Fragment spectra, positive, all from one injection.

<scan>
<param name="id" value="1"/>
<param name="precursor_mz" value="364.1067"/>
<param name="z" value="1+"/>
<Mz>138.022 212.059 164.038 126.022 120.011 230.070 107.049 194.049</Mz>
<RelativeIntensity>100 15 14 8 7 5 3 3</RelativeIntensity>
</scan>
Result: Candidate ion formulas, none certain: C14H22NO8S+ (score 0.60, explains 100%). If C14H22NO8S+: assigned ions: 230.070 C6H16NO6S+, 212.059 C6H14NO5S+, 164.038 C5H10NO3S+. tR 168 s.

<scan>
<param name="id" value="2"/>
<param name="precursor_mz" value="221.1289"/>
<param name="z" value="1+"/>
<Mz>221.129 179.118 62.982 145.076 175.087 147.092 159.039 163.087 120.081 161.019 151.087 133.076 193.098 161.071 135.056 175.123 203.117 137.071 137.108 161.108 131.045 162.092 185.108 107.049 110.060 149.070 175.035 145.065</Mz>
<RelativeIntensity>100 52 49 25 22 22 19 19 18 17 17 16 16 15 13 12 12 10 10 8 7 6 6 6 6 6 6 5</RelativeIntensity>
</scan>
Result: C12H17N2O2+; most likely C12H16N2O2 as [M+H]+. No structure assigned. Confidence 0.85. tR 172 s.
Peak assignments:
107.049 C7H7O+
110.060 C6H8NO+
120.081 C8H10N+
133.076 C8H9N2+
135.056 C7H7N2O+
137.071 C7H9N2O+
137.108 C8H13N2+
145.065 C10H9O+
145.076 C9H9N2+
147.092 C9H11N2+
149.070 C8H9N2O+
151.087 C8H11N2O+
161.071 C9H9N2O+
161.108 C10H13N2+
162.092 C10H12NO+
163.087 C9H11N2O+
175.087 C10H11N2O+
175.123 C11H15N2+
179.118 C10H15N2O+
185.108 C12H13N2+
193.098 C10H13N2O2+
203.117 C12H15N2O+
221.129 precursor

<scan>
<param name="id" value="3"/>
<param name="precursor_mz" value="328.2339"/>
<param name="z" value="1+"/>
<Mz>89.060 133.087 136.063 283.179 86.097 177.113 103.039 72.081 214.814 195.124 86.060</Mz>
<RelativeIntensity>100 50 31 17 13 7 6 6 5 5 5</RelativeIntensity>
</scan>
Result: Tentatively CCOCCOCCOCCOCCOCCOCCO (C14H30O7, [M+NH4]+). Class: Organooxygen compounds. Confidence 0.59. tR 161 s.
Peak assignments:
89.060 C4H9O2+
103.039 C4H7O3+
133.087 C6H13O3+
177.113 C8H17O4+
Possible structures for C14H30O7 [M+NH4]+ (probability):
CCOCCOCCOCCOCCOCCOCCO: 0.59
other: 0.41

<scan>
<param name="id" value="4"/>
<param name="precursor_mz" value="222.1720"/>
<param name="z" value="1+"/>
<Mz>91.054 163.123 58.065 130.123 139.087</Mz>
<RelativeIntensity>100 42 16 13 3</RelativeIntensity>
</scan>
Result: C11H20N5+; most likely C11H19N5 as [M+H]+. No structure assigned. Confidence 0.76. tR 161 s.
Peak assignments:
58.065 C3H8N+
91.054 C7H7+
163.123 C10H15N2+

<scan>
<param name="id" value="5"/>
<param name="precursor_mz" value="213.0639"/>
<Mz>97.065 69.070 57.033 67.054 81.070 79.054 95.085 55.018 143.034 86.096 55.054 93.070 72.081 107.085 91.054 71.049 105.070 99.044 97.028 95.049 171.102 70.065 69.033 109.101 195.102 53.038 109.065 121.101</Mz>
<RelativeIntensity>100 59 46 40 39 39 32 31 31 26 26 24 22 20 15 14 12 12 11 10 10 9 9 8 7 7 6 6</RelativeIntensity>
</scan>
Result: Low-mass fragments fit 143.034 C6H7O4+, 109.065 C7H9O+, 105.070 C8H9+, 97.065 C6H9O+, 97.028 C5H5O2+, 95.049 C6H7O+, 93.070 C7H9+, 91.054 C7H7+, 81.070 C6H9+, 79.054 C6H7+, 72.081 C4H10N+, 71.049 C4H7O+, 70.065 C4H8N+, 69.033 C4H5O+, 67.054 C5H7+, 57.033 C3H5O+, 55.054 C4H7+, 55.018 C3H3O+, 53.038 C4H5+. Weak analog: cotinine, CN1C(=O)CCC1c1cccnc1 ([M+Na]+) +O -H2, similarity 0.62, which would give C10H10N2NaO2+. tR 170 s.

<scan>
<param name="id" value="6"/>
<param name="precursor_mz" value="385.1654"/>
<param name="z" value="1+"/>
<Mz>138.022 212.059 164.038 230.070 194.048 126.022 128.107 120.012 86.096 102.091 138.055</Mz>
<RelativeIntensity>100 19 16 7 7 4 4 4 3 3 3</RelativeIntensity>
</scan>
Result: No confident match or formula. tR 168 s.

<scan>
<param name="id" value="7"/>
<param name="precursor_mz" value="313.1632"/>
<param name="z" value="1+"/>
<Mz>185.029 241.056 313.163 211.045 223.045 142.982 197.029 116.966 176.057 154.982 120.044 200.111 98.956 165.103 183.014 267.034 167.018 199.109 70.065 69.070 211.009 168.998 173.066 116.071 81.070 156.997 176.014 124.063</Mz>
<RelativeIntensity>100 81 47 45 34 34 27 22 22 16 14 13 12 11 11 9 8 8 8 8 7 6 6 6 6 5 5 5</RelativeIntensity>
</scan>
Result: Low-mass fragments fit 165.103 C9H13N2O+, 116.071 C5H10NO2+, 81.070 C6H9+, 70.065 C4H8N+, 69.070 C5H9+. tR 172 s.

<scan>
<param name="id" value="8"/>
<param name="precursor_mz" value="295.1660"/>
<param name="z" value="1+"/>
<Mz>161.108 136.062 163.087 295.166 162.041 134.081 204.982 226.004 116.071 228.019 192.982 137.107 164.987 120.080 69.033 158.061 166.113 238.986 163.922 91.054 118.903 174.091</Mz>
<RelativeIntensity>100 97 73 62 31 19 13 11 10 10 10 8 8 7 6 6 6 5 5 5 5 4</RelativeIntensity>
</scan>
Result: Likely H-Tyr-Leu-OH, CC(C)CC(NC(=O)C(N)Cc1ccc(O)cc1)C(=O)O or a close isomer (C15H22N2O4, [M+H]+). A better scan would help confirm this. Confidence 0.86. tR 165 s.
Peak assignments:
69.033 C4H5O+
91.054 C7H7+
116.071 C5H10NO2+
120.080 C8H10N+
134.081 C5H12NO3+
137.107 C8H13N2+
158.061 C10H8NO+
161.108 C10H13N2+
163.087 C9H11N2O+
174.091 C11H12NO+
295.166 precursor
Possible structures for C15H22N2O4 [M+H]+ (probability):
H-Tyr-Leu-OH, CC(C)CC(NC(=O)C(N)Cc1ccc(O)cc1)C(=O)O: 0.36
H-Tyr-Ile-OH, CCC(C)C(NC(=O)C(N)Cc1ccc(O)cc1)C(=O)O: 0.08
other: 0.56

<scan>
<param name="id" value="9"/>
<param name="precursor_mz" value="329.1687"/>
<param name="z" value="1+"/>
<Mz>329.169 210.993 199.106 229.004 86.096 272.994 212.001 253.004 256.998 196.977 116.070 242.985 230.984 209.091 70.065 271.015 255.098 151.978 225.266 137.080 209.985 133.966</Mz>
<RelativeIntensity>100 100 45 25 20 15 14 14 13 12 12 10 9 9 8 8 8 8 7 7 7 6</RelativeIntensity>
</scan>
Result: Low-mass fragments fit 116.070 C5H10NO2+, 86.096 C5H12N+, 70.065 C4H8N+. tR 167 s.

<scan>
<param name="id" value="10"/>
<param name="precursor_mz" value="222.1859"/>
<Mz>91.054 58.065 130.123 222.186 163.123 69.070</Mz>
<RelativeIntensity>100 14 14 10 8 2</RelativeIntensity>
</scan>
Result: C14H24NO+; most likely C14H24NO as [M]+. No structure assigned. Confidence 0.88. tR 162 s.
Peak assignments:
58.065 C3H8N+
91.054 C7H7+
130.123 C7H16NO+
222.186 precursor
Possible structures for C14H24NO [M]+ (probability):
C[N+](C)(CCCCCO)Cc1ccccc1 (in silico): 0.15
other: 0.85

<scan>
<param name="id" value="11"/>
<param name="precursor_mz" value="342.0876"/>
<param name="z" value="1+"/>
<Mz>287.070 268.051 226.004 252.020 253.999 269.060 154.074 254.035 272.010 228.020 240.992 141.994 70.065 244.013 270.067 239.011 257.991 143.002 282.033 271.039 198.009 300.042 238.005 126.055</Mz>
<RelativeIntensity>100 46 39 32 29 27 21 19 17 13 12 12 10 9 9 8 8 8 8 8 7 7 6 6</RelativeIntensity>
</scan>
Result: Low-mass fragments fit 126.055 C6H8NO2+, 70.065 C4H8N+. tR 170 s.

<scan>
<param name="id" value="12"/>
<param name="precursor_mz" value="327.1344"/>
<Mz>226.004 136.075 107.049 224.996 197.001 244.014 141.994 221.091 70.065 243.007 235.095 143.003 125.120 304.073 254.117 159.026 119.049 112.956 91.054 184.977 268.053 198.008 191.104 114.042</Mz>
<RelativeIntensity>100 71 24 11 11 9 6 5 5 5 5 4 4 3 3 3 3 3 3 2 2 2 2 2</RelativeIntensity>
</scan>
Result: C18H19N2O4+; most likely C18H18N2O4 as [M+H]+. No structure assigned. Some main peaks are unassigned, so the spectrum may be mixed. tR 169 s.

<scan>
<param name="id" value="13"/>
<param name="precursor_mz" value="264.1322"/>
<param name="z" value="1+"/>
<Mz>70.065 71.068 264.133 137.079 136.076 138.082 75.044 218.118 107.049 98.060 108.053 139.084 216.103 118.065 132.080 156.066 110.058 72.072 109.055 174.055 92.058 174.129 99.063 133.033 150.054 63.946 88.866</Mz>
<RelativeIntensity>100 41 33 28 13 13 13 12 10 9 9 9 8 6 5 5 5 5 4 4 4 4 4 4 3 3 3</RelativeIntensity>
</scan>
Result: Ion formula probably C11H19N3NaO3+. Another ion of the same compound would help confirm this. Confidence 0.88. tR 165 s.
Peak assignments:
70.065 C4H8N+
75.044 C3H7O2+
98.060 C5H8NO+
107.049 C7H7O+
108.053 C3H7N3Na+
110.058 C4H9NNaO+
118.065 C8H8N+
132.080 C9H10N+
136.076 C8H10NO+
156.066 C7H10NO3+
264.133 precursor

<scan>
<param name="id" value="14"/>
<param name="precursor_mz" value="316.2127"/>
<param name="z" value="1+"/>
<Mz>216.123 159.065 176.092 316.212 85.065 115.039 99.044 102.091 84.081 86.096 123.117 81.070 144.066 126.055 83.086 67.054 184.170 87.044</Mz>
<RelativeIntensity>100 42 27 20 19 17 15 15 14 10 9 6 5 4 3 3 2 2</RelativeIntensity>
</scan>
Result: Tentatively COC(=O)CCC(=O)OCCN1C(C)(C)CC(O)CC1(C)C (C16H29NO5, [M+H]+). Confidence 0.65. tR 159 s.
Peak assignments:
81.070 C6H9+
84.081 C5H10N+
85.065 C5H9O+
86.096 C5H12N+
99.044 C5H7O2+
102.091 C5H12NO+
115.039 C5H7O3+
123.117 C9H15+
144.066 C6H10NO3+
159.065 C7H11O4+
176.092 C7H14NO4+
216.123 C10H18NO4+
316.212 precursor
Possible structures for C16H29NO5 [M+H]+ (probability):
COC(=O)CCC(=O)OCCN1C(C)(C)CC(O)CC1(C)C: 0.65
C=C(CC(=O)OC)OOCCN1C(C)(C)CC(O)CC1(C)C: 0.06
COC(=O)CCC(=O)OCCN1C(C)(C)CCC(O)C1(C)C: 0.03
other: 0.26

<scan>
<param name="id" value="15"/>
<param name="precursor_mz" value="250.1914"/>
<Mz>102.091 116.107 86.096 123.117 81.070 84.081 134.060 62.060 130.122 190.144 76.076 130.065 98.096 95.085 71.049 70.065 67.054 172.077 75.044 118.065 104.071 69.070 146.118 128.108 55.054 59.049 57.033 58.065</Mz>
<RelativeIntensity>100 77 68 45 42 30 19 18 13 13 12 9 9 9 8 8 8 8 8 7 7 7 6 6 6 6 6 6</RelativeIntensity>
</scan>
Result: Candidate ion formulas, none certain: C14H24N3O+ (score 0.52, explains 90%). The first would be C14H23N3O as [M+H]+. If C14H24N3O+: assigned ions: 134.060 C8H8NO+, 130.122 C7H16NO+, 130.065 C9H8N+, 128.108 C7H14NO+, 123.117 C9H15+, 118.065 C8H8N+, 116.107 C6H14NO+, 102.091 C5H12NO+, 98.096 C6H12N+, 95.085 C7H11+, 86.096 C5H12N+, 84.081 C5H10N+, 81.070 C6H9+, 76.076 C3H10NO+, 71.049 C4H7O+, 70.065 C4H8N+, 69.070 C5H9+, 67.054 C5H7+, 62.060 C2H8NO+, 59.049 C3H7O+, 58.065 C3H8N+, 57.033 C3H5O+, 55.054 C4H7+. tR 168 s.

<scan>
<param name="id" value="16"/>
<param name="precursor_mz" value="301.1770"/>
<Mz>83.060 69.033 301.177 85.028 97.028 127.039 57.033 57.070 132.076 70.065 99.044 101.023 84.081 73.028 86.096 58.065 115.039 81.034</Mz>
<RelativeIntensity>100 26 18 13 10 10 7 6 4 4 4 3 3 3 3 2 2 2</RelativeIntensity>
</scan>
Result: Low-mass fragments fit 127.039 C6H7O3+, 97.028 C5H5O2+, 85.028 C4H5O2+, 83.060 C4H7N2+, 69.033 C4H5O+, 57.070 C4H9+, 57.033 C3H5O+. Candidate ion formulas, none certain: C14H25N2O5+ (score 0.28, explains 91%). tR 168 s.

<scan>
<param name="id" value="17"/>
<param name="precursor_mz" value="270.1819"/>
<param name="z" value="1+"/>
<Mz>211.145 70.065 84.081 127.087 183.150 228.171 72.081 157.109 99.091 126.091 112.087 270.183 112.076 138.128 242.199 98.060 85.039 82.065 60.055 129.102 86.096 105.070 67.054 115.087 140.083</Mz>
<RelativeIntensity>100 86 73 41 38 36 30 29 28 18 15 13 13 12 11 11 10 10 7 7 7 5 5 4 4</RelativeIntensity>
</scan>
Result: C13H24N3O3+; most likely C13H23N3O3 as [M+H]+. No structure assigned. Confidence 0.74. tR 167 s.
Peak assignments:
67.054 C5H7+
70.065 C4H8N+
72.081 C4H10N+
82.065 C5H8N+
84.081 C5H10N+
85.039 C3H5N2O+
86.096 C5H12N+
98.060 C5H8NO+
99.091 C5H11N2+
105.070 C8H9+
112.076 C6H10NO+
112.087 C5H10N3+
115.087 C5H11N2O+
126.091 C7H12NO+
127.087 C6H11N2O+
129.102 C6H13N2O+
138.128 C9H16N+
183.150 C10H19N2O+
211.145 C11H19N2O2+
228.171 C11H22N3O2+
270.183 precursor
Possible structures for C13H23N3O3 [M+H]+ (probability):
CC(=O)NCCCC1NC(=O)C(CC(C)C)NC1=O (in silico): 0.05
CC(=O)NCCCCC1NC(=O)C(C(C)C)NC1=O (in silico): 0.05
other: 0.90

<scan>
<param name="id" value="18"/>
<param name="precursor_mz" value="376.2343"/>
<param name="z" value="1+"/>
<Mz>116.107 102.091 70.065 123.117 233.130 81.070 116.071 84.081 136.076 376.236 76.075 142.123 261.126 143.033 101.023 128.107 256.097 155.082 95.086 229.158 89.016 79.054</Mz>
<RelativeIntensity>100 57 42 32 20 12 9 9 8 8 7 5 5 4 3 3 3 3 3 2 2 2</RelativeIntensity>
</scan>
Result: Low-mass fragments fit 136.076 C8H10NO+, 123.117 C9H15+, 116.107 C6H14NO+, 116.071 C5H10NO2+, 102.091 C5H12NO+, 84.081 C5H10N+, 81.070 C6H9+, 76.075 C3H10NO+, 70.065 C4H8N+. Candidate ion formulas, none certain: C18H34NO7+ (score 0.48, explains 80%). tR 160 s.

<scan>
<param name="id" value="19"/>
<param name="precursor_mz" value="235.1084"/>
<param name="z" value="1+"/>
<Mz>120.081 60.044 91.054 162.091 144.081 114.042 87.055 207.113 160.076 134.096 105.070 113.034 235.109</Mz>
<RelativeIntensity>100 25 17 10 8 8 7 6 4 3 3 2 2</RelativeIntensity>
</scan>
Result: [M+H]+ of C12H14N2O3; a weak lead is CYCLO(-PHE-SER), O=C1NC(Cc2ccccc2)C(=O)NC1CO or something close to it. Confidence 0.60. tR 172 s.
Peak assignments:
60.044 C2H6NO+
87.055 C3H7N2O+
91.054 C7H7+
120.081 C8H10N+
144.081 C10H10N+
162.091 C10H12NO+
207.113 C11H15N2O2+
235.109 precursor
Possible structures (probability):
CYCLO(-PHE-SER), O=C1NC(Cc2ccccc2)C(=O)NC1CO as [M+H]+: 0.60
Ser-phe, NC(CO)C(=O)NC(Cc1ccccc1)C(=O)O as [M+H-H2O]+: 0.06
other: 0.34

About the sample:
Organism or sample type: Streptomyces coelicolor
MS platform: Orbitrap ID-X
This injection: method: Orbitrap ID-X LC-MS/MS; extract: butanol
Study: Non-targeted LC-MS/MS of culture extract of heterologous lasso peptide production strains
Tags: Lasso Peptides, Heterologous Production, Natural Products
